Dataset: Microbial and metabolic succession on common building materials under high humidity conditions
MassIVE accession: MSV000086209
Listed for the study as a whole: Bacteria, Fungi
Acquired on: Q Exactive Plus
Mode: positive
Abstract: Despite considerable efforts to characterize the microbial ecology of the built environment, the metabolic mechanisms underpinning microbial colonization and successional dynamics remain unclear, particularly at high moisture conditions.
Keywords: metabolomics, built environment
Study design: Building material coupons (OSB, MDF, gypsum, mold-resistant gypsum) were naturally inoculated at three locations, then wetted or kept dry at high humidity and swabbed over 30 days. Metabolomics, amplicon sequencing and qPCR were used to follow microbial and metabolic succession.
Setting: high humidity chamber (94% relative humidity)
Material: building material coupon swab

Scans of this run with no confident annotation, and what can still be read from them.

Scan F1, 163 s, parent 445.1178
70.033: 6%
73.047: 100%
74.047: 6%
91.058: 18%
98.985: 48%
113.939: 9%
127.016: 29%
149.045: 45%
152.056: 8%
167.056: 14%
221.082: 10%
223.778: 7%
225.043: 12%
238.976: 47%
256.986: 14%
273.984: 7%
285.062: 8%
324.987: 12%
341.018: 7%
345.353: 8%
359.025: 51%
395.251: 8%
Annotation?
Ion formula probably C20H26KN2O5S+. Likely class: Carboxylic acids and derivatives.
Fragment ions: 256.986 C11H6KO5+; 225.043 C11H10KN2O+; 152.056 C4H10NO5+; 149.045 C5H9O5+; 127.016 C4H8KO2+; 98.985 C2H4KO2+; 91.058 C4H11S+

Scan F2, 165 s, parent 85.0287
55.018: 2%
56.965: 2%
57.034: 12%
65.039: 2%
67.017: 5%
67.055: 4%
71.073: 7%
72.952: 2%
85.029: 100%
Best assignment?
Likely formula C4H4O2 ([M+H]+, ion C4H5O2+).
Fragment ions: 85.029 C4H5O2+ (precursor); 67.017 C4H3O+; 57.034 C3H5O+; 55.018 C3H3O+

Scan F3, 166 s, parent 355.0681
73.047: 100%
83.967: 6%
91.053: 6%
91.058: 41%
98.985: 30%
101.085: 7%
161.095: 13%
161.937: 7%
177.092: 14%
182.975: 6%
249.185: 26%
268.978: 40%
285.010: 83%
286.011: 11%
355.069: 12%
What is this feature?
Reads as siloxane background ion.

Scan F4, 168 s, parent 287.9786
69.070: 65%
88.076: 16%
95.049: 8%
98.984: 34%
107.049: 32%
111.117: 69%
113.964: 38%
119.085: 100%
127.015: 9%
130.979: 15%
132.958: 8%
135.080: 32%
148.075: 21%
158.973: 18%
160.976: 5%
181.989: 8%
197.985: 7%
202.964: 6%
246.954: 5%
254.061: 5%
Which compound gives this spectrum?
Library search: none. No confident formula. Fragments with one fitting formula: 69.070 C5H9+.

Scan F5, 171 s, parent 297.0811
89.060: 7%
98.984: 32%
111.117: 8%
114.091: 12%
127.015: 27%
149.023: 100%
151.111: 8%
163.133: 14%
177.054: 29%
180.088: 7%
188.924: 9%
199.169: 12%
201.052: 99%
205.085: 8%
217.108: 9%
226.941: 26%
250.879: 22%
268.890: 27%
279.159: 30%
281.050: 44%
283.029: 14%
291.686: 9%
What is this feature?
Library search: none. No confident formula. Fragments with one fitting formula: 89.060 C4H9O2+.

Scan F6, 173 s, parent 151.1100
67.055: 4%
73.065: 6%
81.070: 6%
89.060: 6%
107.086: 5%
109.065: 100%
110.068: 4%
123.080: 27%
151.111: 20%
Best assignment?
Likely formula C10H14O ([M+H]+, ion C10H15O+).
Fragment ions: 151.111 C10H15O+ (precursor); 123.080 C8H11O+; 109.065 C7H9O+; 107.086 C8H11+; 81.070 C6H9+; 73.065 C4H9O+; 67.055 C5H7+
Candidates for C10H14O [M+H]+, with the chance of each: 2-Methyl-5-(prop-1-en-2-yl)cyclohex-3-enone, C=C(C)C1C=CC(C)C(=O)C1 (43%); 1s-(-)-Verbenone, CC1=CC(=O)C2CC1C2(C)C (9%); Carvone, C=C(C)C1CC=C(C)C(=O)C1 (4%); none of these (44%)

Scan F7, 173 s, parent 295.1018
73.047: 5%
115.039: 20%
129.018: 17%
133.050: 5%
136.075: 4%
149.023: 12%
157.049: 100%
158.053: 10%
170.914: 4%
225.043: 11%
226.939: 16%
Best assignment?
Ion formula probably C11H19O9+.
Fragment ions: 157.049 C7H9O4+; 149.023 C8H5O3+; 133.050 C5H9O4+; 129.018 C5H5O4+; 115.039 C5H7O3+

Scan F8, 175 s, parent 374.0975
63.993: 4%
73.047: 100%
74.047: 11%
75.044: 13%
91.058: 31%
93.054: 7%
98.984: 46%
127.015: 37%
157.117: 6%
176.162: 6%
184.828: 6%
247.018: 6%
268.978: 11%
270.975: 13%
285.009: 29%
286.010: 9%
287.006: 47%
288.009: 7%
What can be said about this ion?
Reads as metal adduct ion.

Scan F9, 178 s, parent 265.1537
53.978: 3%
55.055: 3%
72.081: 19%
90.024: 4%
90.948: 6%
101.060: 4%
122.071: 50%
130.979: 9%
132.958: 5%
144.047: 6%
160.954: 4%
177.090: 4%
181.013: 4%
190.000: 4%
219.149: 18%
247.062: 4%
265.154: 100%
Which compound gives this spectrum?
Composition C14H21N2O3+; not identified further. This scan alone may not settle the call.

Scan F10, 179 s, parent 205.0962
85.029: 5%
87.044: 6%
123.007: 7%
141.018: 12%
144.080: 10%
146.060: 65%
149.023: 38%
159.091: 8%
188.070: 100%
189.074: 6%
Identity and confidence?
Likely Tryptophan, NC(Cc1c[nH]c2ccccc12)C(=O)O (C11H12N2O2, [M+H]+). Likely class: Indoles and derivatives.
Fragment ions: 188.070 C11H10NO2+; 159.091 C10H11N2+ tryptophan immonium; 146.060 C9H8NO+; 144.080 C10H10N+; 87.044 C4H7O2+; 85.029 C4H5O2+
Candidates for C11H12N2O2 [M+H]+, with the chance of each: Tryptophan, NC(Cc1c[nH]c2ccccc12)C(=O)O (81%); none of these (19%)

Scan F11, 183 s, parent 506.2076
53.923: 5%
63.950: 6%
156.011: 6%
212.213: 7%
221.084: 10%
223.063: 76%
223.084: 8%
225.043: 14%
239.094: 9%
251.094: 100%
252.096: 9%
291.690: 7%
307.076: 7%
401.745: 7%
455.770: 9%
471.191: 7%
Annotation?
Reads as siloxane background ion.

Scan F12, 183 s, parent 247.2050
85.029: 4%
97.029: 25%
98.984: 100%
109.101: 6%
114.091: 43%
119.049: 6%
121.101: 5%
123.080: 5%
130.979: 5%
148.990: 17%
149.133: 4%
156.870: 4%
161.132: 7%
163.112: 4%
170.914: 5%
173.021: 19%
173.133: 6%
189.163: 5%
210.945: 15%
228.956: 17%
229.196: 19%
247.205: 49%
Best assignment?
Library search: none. No confident formula. Neutral losses: H2O to 229.196. Fragments with one fitting formula: 173.133 C13H17+, 161.132 C12H17+, 109.101 C8H13+.

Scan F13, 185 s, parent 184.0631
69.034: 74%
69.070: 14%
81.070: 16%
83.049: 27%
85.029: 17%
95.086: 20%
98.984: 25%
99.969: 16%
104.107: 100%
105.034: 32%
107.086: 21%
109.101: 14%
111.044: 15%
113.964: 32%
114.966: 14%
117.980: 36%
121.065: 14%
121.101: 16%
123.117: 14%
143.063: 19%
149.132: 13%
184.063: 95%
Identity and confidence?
Ion formula probably C5H14NO4S+. This scan alone may not settle the call. Much of the strong signal is not assigned to this ion.

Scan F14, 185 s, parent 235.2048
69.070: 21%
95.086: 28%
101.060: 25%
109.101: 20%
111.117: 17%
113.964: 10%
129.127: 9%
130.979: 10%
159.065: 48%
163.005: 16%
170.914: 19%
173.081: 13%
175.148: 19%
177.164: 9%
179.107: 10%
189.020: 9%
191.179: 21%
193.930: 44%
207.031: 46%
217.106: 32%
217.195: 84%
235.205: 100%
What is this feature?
Ion formula probably C16H27O+.

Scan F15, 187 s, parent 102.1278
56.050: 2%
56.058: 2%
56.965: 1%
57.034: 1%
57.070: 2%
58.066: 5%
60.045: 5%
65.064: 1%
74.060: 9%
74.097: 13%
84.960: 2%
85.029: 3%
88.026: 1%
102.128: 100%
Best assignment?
Likely formula C6H15N ([M+H]+, ion C6H16N+).

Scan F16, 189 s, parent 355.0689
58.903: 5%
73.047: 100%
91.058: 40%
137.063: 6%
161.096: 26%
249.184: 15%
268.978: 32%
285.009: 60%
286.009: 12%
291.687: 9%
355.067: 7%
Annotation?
Reads as siloxane background ion.

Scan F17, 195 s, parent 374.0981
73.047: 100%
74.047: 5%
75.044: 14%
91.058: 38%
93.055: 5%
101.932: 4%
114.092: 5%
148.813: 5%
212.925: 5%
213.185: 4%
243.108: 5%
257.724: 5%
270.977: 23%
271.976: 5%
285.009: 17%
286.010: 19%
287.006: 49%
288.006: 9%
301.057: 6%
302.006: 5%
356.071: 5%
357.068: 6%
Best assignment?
Reads as metal adduct ion.

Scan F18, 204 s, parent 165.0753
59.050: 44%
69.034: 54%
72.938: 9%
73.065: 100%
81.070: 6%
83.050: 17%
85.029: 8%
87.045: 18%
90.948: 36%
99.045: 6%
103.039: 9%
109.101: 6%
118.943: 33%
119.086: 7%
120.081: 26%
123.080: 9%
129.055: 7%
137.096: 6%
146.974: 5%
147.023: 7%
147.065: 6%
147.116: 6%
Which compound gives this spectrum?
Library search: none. Tentative formulas, best first: C6H13O5+ (score 0.92, explains 59%). Assuming C6H13O5+: peaks explained: 147.065 C6H11O4+, 129.055 C6H9O3+, 103.039 C4H7O3+, 99.045 C5H7O2+, 87.045 C4H7O2+, 85.029 C4H5O2+, 83.050 C5H7O+, 73.065 C4H9O+, 69.034 C4H5O+, 59.050 C3H7O+.

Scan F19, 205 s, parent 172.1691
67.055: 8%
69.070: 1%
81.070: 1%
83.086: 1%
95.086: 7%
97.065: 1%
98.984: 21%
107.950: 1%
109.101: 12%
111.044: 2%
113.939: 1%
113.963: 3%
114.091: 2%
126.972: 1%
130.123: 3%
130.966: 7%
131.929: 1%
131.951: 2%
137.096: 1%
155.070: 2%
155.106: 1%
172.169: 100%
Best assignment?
Ion formula probably C10H22NO+.

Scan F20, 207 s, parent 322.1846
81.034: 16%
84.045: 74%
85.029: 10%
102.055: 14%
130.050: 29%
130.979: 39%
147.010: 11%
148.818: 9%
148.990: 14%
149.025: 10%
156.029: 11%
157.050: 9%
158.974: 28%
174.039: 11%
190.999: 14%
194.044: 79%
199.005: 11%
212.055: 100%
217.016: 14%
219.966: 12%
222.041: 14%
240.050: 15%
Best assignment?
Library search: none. No confident formula. Fragments with one fitting formula: 130.050 C5H8NO3+, 102.055 C4H8NO2+, 85.029 C4H5O2+, 84.045 C4H6NO+, 81.034 C5H5O+.

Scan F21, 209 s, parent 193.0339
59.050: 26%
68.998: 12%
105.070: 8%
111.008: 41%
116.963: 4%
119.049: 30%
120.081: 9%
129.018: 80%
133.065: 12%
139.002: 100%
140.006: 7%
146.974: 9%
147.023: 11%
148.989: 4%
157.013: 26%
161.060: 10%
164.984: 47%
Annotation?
Likely Citric acid, O=C(O)CC(O)(CC(=O)O)C(=O)O (C6H8O7, [M+H]+).
Fragment ions: 157.013 C6H5O5+; 129.018 C5H5O4+; 111.008 C5H3O3+; 68.998 C3HO2+; 59.050 C3H7O+
Candidates for C6H8O7 [M+H]+, with the chance of each: Citric acid, O=C(O)CC(O)(CC(=O)O)C(=O)O (71%); 2-(dioxiran-3-ylmethyl)-2-hydroxybutanedioic acid, O=C(O)CC(O)(CC1OO1)C(=O)O (8%); 2-[(3R)-3,5,5-trihydroxy-2-oxooxolan-3-yl]acetic acid, O=C(O)CC1(O)CC(O)(O)OC1=O (7%); 2-(1-hydroperoxyethenyl)-2-hydroxybutanedioic acid, C=C(OO)C(O)(CC(=O)O)C(=O)O (4%); none of these (10%)

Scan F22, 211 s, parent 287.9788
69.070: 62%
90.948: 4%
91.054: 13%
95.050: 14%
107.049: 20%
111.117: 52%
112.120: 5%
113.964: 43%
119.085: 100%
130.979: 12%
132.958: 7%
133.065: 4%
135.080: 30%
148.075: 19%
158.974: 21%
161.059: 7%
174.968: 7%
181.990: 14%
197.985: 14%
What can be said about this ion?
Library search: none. No confident formula. Fragments with one fitting formula: 69.070 C5H9+.
